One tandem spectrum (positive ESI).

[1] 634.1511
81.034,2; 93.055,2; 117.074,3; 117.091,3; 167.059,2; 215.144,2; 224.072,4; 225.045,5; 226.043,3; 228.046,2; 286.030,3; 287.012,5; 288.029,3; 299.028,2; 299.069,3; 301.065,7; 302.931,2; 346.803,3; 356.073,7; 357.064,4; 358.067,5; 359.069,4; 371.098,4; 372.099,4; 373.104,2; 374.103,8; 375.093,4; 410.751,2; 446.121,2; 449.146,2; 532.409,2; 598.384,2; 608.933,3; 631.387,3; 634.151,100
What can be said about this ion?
Small ions: 93.055 C3H9O3+, 81.034 C5H5O+. Formula: undetermined. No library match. Retention time: 11.5 min.

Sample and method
Species: Mus musculus
Mass spectrometer: Bruker impact HD (Q-TOF)
Preparation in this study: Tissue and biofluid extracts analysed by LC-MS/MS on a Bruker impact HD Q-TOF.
Sample metadata: time: embryonic day 17.5; treatment: poly(I:C) (maternal immune stimulation); material: urine
Data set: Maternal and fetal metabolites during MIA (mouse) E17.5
